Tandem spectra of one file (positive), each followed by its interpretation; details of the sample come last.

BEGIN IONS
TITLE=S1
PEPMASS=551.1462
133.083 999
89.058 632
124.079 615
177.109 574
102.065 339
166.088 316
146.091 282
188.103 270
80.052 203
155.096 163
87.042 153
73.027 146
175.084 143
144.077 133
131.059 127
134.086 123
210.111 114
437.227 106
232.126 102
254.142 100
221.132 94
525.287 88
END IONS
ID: Fragments with one fitting formula: 89.058 C4H9O2+, 87.042 C4H7O2+, 73.027 C3H5O2+. RT = 303 s

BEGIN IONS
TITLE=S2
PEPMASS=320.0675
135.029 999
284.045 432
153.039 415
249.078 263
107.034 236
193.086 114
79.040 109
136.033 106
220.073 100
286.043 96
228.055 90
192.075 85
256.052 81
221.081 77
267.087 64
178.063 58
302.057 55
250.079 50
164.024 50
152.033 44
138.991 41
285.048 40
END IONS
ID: C16H15ClNO4+; most likely C16H14ClNO4 as [M+H]+. No structure assigned. (p = 0.89). RT = 318 s.
Annotated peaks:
79.040 C2H7O3+
107.034 C3H7O4+
152.033 C7H6NO3+
164.024 C9H7ClN+
178.063 C13H8N+
220.073 C15H10NO+
228.055 C14H11ClN+
256.052 C15H11ClNO+
284.045 C16H11ClNO2+
302.057 C16H13ClNO3+

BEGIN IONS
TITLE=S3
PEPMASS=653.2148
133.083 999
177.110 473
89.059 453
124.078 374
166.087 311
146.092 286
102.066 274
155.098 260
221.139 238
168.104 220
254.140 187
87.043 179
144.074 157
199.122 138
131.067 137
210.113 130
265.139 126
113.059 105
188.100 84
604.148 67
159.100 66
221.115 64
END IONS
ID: Fragments with one fitting formula: 89.059 C4H9O2+, 87.043 C4H7O2+. RT = 306 s

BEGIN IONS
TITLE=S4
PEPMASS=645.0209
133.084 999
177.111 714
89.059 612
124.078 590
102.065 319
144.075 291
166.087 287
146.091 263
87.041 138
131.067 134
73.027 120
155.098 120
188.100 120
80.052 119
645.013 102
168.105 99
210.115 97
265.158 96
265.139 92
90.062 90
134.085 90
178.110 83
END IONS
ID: Fragments with one fitting formula: 89.059 C4H9O2+, 87.041 C4H7O2+, 73.027 C3H5O2+. RT = 306 s

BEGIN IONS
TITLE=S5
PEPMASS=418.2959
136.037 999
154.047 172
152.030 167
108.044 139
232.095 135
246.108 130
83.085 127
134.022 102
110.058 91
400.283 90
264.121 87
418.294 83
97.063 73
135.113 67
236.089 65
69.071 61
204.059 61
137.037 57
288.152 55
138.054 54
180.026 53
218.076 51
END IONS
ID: Best ion formula, uncertain: C25H40NO4+. A better scan would help confirm this. (p = 0.76). RT = 533 s.
Annotated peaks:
69.071 C5H9+
83.085 C6H11+
97.063 C6H9O+
108.044 C6H6NO+
110.058 C6H8NO+
134.022 C7H4NO2+
136.037 C7H6NO2+
138.054 C7H8NO2+
154.047 C7H8NO3+
180.026 C8H6NO4+
232.095 C13H14NO3+
236.089 C12H14NO4+
246.108 C14H16NO3+
264.121 C14H18NO4+
400.283 C25H38NO3+
418.294 C25H40NO4+ precursor

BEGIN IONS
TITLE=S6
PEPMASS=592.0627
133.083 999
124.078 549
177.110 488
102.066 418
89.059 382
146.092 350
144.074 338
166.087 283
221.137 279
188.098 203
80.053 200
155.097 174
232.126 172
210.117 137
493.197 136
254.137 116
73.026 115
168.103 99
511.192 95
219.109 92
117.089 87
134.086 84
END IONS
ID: Fragments with one fitting formula: 89.059 C4H9O2+, 73.026 C3H5O2+. RT = 304 s

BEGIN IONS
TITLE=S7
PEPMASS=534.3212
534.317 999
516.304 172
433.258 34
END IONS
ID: C31H45NNaO5+; most likely C31H45NO5 as [M+Na]+. No structure assigned. This ion alone may not settle the call. (p = 0.90). RT = 443 s.
Annotated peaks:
516.304 C31H43NNaO4+
534.317 C31H45NNaO5+ precursor

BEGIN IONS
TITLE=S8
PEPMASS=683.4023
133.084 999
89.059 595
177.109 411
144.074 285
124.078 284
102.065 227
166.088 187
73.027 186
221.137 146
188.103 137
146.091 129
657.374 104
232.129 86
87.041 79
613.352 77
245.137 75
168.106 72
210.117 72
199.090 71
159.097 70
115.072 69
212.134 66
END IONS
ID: Fragments with one fitting formula: 89.059 C4H9O2+, 73.027 C3H5O2+. RT = 304 s

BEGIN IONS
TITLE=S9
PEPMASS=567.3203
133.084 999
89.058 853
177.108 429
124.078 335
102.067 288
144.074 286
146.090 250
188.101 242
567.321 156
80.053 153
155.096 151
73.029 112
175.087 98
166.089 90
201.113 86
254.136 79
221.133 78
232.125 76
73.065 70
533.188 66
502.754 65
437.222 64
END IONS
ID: Fragments with one fitting formula: 89.058 C4H9O2+, 73.029 C3H5O2+. RT = 307 s

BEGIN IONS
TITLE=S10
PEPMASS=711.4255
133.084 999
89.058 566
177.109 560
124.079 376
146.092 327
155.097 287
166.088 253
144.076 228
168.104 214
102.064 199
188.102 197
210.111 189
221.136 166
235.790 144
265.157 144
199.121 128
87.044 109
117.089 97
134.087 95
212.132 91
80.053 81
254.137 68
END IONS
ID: Fragments with one fitting formula: 89.058 C4H9O2+, 87.044 C4H7O2+. RT = 303 s

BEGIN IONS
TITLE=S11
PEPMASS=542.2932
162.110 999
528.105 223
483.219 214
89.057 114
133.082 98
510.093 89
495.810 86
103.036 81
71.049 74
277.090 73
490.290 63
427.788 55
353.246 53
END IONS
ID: Losses from the precursor: C3H9N to 483.219. Fragments with one fitting formula: 103.036 C4H7O3+, 89.057 C4H9O2+. Formula candidates: C27H44NO10+ (66% of fragment height). RT = 324 s

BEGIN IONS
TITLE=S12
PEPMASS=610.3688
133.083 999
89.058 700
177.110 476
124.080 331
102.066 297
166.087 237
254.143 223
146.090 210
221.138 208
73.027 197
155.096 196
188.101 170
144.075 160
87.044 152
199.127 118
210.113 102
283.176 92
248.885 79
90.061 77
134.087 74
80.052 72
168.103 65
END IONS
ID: Fragments with one fitting formula: 89.058 C4H9O2+, 87.044 C4H7O2+, 73.027 C3H5O2+. RT = 308 s

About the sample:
Sample origin: Homo sapiens
Mass spectrometer: maXis
Clinical group: ulcerative colitis
Material: feces
Title: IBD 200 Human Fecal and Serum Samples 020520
